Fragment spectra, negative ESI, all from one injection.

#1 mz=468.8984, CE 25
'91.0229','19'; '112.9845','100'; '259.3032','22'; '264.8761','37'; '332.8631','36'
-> Reads as inorganic or metal-containing ion. tR 3.4 min.

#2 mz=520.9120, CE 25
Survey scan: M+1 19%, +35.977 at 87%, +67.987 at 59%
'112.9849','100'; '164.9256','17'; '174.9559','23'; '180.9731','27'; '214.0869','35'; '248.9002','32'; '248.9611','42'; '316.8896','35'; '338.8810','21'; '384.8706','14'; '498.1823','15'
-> Reads as inorganic or metal-containing ion. tR 3.4 min.

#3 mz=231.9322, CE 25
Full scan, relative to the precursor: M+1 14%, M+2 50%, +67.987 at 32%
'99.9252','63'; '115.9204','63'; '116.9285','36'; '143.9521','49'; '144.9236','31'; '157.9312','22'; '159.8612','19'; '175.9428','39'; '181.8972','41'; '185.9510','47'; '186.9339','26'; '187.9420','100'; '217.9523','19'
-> Reads as inorganic or metal-containing ion. tR 3.4 min.

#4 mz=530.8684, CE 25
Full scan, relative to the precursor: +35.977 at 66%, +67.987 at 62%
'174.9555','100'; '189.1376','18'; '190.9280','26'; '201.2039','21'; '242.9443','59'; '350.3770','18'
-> Reads as inorganic or metal-containing ion. tR 3.4 min.

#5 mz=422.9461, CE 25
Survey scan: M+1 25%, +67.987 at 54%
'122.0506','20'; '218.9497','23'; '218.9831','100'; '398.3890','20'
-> Reads as inorganic or metal-containing ion. tR 3.4 min.

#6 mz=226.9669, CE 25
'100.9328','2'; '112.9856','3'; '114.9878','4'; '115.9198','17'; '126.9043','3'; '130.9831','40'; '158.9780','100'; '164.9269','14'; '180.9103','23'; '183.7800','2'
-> Reads as inorganic or metal-containing ion. The spectrum may be mixed. tR 3.3 min.

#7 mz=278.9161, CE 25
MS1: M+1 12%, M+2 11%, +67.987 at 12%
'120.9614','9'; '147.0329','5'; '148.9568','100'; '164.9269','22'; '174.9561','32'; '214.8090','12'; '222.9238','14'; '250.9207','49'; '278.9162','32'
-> Reads as inorganic or metal-containing ion. tR 3.4 min.

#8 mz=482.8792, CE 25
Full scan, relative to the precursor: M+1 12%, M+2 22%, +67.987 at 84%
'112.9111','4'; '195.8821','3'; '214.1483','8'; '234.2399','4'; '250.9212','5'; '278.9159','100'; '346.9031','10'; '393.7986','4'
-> Reads as inorganic or metal-containing ion. tR 3.4 min.

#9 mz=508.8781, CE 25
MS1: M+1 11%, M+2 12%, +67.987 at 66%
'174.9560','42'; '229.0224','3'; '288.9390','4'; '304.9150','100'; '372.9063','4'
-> Reads as inorganic or metal-containing ion. tR 3.4 min.

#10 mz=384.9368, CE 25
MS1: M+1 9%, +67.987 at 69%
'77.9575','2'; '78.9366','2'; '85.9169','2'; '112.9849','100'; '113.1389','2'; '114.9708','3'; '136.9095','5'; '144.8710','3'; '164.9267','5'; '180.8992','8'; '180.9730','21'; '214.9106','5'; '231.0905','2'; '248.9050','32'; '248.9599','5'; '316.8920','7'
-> Reads as inorganic or metal-containing ion. tR 3.3 min.

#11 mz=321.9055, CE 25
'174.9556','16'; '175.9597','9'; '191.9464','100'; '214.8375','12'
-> Reads as inorganic or metal-containing ion. tR 3.4 min.

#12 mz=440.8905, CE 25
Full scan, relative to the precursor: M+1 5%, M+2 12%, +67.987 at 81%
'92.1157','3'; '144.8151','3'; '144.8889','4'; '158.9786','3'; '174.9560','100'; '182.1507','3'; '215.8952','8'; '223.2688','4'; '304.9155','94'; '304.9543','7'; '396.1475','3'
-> Reads as inorganic or metal-containing ion. A better scan would help confirm this. tR 3.4 min.

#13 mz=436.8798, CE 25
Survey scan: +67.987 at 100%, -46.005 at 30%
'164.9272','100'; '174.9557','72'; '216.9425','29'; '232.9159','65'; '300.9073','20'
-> Reads as inorganic or metal-containing ion. tR 3.3 min.

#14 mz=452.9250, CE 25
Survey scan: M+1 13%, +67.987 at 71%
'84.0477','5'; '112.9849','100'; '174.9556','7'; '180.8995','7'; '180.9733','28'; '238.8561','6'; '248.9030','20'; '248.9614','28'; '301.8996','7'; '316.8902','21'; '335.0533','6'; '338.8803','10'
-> Reads as inorganic or metal-containing ion. tR 3.4 min.

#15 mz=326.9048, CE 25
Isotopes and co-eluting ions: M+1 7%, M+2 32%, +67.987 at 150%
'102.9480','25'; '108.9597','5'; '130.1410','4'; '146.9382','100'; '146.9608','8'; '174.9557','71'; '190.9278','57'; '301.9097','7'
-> Reads as inorganic or metal-containing ion. tR 3.4 min.

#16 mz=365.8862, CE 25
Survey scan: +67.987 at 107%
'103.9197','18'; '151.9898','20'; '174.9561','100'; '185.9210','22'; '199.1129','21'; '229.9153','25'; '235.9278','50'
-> Reads as inorganic or metal-containing ion. tR 3.4 min.

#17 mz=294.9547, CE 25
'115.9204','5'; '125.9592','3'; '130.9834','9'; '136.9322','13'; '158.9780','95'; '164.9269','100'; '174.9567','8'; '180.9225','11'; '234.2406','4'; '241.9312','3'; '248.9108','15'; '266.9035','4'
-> Reads as inorganic or metal-containing ion. The spectrum may be mixed. tR 3.3 min.

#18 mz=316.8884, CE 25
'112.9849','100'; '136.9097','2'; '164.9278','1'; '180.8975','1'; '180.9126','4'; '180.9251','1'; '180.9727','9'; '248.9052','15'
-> Reads as inorganic or metal-containing ion. The spectrum may be mixed. tR 3.4 min.

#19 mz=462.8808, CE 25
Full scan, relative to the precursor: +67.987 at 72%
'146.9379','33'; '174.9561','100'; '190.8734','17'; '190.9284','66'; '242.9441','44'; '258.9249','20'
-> Reads as inorganic or metal-containing ion. tR 3.3 min.

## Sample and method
Organism: Homo sapiens
Acquired on: ABI Sciex 6600 TripleTOF
Study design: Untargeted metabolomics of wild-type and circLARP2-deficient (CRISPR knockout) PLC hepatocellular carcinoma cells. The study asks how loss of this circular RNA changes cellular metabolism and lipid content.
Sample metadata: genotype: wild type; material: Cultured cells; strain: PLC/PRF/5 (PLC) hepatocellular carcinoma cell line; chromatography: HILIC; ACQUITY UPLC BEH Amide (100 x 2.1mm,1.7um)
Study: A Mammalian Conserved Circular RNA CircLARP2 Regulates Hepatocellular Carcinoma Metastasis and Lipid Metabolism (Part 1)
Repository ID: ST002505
